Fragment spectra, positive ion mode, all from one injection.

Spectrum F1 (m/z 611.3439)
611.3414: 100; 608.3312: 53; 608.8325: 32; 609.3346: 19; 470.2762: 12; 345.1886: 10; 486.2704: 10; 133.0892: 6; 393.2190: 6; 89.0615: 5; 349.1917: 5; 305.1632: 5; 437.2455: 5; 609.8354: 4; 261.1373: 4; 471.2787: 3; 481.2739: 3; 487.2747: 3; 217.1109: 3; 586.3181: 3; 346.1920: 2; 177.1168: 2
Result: Tentative composition C33H47N4O7+. This scan alone may not settle the call. It comes off at 226 s.

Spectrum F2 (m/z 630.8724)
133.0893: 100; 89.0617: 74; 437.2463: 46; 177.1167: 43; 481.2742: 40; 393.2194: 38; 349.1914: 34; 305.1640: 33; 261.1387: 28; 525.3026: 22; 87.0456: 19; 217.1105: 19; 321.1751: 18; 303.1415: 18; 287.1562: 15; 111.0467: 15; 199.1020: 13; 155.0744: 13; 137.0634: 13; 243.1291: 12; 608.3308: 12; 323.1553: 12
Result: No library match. No formula scored well. By mass alone: 89.0617 C4H9O2+, 87.0456 C4H7O2+. Possible markers: 89.0617 (polyethylene glycol unit). It comes off at 230 s.

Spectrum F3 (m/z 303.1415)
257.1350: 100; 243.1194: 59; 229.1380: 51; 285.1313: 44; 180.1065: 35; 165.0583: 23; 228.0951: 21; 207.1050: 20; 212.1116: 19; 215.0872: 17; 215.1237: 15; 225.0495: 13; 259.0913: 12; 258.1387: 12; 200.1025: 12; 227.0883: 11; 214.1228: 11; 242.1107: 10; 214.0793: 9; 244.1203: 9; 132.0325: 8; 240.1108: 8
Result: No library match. No formula scored well. Neutral losses: H2O to 285.1313, CH2O2 to 257.1350, C2H4O2 to 243.1194. It comes off at 231 s.

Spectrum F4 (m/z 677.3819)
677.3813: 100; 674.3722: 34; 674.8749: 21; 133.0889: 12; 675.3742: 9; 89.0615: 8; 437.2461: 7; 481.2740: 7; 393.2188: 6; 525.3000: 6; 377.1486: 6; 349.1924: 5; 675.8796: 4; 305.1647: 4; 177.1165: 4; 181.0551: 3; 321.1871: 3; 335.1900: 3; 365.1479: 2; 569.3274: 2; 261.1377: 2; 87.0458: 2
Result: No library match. No formula scored well. By mass alone: 89.0615 C4H9O2+, 87.0458 C4H7O2+. Possible markers: 89.0615 (polyethylene glycol unit). It comes off at 234 s.

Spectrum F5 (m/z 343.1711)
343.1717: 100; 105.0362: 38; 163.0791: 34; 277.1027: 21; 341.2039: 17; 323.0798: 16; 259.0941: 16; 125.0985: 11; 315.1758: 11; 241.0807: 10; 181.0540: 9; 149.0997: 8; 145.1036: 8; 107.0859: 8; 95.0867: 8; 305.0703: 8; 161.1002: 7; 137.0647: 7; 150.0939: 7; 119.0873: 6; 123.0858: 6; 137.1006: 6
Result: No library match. No formula scored well. Neutral losses: CO to 315.1758. By mass alone: 95.0867 C7H11+. It comes off at 236 s.

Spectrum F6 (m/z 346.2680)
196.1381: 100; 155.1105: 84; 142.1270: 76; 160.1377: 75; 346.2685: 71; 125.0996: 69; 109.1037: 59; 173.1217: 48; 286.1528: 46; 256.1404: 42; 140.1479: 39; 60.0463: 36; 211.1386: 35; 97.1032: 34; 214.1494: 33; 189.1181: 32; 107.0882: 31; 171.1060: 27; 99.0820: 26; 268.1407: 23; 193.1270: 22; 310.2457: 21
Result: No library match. No formula scored well. Neutral losses: 2 H2O to 310.2457. By mass alone: 97.1032 C7H13+, 60.0463 C2H6NO+. It comes off at 240 s.

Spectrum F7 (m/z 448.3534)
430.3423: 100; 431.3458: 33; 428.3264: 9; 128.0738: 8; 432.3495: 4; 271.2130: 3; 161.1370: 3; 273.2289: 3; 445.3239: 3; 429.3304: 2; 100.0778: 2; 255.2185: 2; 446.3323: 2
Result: Tentative composition C26H46N3O3+. This scan alone may not settle the call. It comes off at 242 s.

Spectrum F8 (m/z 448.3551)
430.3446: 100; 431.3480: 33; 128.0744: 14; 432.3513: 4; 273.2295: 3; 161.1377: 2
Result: Tentative composition C26H46N3O3+. This scan alone may not settle the call. It comes off at 245 s.

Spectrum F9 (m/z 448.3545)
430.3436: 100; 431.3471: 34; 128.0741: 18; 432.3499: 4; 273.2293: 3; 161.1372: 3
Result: Tentative composition C26H46N3O3+. This scan alone may not settle the call. It comes off at 247 s.

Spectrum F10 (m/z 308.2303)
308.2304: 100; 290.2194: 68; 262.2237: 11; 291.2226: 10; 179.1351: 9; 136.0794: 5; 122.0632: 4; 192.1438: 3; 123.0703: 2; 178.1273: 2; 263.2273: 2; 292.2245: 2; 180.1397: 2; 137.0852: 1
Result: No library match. No formula scored well. Neutral losses: H2O to 290.2194, CH2O2 to 262.2237. It comes off at 249 s.

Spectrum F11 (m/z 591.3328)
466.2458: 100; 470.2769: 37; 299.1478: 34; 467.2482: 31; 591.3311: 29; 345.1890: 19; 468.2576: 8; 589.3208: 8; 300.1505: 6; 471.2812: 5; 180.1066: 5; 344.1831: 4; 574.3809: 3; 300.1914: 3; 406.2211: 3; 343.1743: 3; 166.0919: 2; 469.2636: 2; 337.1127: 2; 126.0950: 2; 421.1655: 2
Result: Tentative composition C28H48N4NaO8+. Another ion of the same compound would help confirm this. It comes off at 251 s.

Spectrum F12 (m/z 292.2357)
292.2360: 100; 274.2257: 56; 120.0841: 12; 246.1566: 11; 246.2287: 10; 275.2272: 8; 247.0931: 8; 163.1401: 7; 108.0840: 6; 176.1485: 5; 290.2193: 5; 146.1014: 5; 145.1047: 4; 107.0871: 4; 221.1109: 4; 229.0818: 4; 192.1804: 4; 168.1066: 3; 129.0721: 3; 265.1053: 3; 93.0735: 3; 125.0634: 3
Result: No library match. Formula candidates: C17H30N3O+ 0.23. Neutral losses: H2O to 274.2257, CH2O2 to 246.2287. It comes off at 254 s.

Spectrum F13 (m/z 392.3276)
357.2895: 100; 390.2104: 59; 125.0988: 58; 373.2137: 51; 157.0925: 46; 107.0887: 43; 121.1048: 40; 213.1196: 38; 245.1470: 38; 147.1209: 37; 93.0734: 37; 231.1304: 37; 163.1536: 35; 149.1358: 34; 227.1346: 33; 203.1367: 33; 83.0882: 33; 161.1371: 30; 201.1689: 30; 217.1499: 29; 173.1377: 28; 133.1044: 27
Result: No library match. No formula scored well. Neutral losses: H2O + NH3 to 357.2895. By mass alone: 163.1536 C6H19N4O+. It comes off at 264 s.

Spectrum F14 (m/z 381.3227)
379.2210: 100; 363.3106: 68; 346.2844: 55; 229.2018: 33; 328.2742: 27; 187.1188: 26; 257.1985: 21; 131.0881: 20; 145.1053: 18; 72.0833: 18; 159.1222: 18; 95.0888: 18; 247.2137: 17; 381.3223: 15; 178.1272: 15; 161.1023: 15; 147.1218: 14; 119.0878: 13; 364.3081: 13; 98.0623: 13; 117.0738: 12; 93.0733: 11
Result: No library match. No formula scored well. Neutral losses: H2O to 363.3106, H2O + NH3 to 346.2844. It comes off at 264 s.

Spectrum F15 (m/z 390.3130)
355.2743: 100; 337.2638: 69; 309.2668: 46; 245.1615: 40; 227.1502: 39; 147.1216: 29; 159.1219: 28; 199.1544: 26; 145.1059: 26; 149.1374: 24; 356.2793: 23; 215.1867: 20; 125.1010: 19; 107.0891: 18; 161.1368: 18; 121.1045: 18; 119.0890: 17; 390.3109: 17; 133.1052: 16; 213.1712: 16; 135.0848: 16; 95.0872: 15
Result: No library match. Formula candidates: C23H40N3O2+ 0.21. Neutral losses: H2O + NH3 to 355.2743. By mass alone: 95.0872 C7H11+. It comes off at 270 s.

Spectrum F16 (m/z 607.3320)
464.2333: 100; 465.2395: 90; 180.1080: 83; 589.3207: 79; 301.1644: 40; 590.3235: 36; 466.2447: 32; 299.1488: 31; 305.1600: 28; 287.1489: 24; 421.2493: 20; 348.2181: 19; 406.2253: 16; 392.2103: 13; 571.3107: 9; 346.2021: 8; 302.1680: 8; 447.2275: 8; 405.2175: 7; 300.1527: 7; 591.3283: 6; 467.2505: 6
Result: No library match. Formula candidates: C33H53O6P2+ 0.81. The first would be C33H52O6P2 as [M+H]+. Assuming C33H53O6P2+: peaks explained: 589.3207 C33H51O5P2+, 571.3107 C33H49O4P2+. Neutral losses: H2O to 589.3207. It comes off at 279 s.

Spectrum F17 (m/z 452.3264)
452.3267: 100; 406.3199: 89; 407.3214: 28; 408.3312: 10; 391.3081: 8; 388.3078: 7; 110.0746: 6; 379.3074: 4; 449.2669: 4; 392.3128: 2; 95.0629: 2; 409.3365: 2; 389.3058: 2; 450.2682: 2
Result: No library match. Formula candidates: C22H46NO8+ 0.47. Neutral losses: CH2O2 to 406.3199. It comes off at 283 s.

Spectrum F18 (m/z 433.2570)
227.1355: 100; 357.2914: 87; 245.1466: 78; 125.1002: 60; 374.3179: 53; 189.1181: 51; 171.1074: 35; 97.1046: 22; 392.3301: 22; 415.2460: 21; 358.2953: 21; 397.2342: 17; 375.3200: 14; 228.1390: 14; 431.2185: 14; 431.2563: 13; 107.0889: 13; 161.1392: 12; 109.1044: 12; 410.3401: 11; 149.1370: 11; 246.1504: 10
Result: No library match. No formula scored well. Neutral losses: H2O to 415.2460, 2 H2O to 397.2342. By mass alone: 161.1392 C6H17N4O+. It comes off at 288 s.

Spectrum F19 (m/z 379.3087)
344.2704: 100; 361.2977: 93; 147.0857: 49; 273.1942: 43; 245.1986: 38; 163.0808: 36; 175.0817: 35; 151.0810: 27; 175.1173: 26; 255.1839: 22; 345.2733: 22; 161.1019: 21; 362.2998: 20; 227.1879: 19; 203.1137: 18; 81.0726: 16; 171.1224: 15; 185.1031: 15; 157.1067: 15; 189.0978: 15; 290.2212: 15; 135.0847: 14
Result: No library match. No formula scored well. Neutral losses: H2O to 361.2977, H2O + NH3 to 344.2704. It comes off at 289 s.

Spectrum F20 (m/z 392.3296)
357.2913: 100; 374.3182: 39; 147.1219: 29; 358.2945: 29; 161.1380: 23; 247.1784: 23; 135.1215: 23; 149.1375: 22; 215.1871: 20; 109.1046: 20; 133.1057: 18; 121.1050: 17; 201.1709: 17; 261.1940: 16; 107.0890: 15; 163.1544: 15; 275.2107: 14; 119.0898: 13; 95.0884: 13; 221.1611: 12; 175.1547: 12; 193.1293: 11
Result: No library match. Formula candidates: C23H42N3O2+ 0.14. Neutral losses: H2O to 374.3182, H2O + NH3 to 357.2913. By mass alone: 163.1544 C6H19N4O+. It comes off at 289 s.

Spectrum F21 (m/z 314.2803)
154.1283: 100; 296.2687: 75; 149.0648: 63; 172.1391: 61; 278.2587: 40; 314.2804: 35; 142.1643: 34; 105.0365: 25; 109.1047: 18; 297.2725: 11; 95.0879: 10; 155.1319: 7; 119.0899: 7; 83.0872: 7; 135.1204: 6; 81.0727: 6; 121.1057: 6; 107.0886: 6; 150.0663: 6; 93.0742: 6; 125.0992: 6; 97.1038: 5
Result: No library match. No formula scored well. Neutral losses: H2O to 296.2687, 2 H2O to 278.2587. By mass alone: 83.0872 C6H11+. It comes off at 291 s.

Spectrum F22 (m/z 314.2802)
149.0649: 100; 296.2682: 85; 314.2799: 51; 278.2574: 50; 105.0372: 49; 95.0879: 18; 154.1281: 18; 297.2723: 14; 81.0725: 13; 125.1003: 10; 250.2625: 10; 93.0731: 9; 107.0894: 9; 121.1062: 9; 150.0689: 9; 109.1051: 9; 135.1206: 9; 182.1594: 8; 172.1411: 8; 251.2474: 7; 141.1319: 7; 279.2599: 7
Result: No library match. No formula scored well. Neutral losses: H2O to 296.2682, 2 H2O to 278.2574. It comes off at 292 s.

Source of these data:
Sample origin: Homo sapiens
MS platform: impact
Preparation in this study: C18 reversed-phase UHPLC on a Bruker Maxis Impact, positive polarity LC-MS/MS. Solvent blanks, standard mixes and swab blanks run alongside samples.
Material: Stool
Method: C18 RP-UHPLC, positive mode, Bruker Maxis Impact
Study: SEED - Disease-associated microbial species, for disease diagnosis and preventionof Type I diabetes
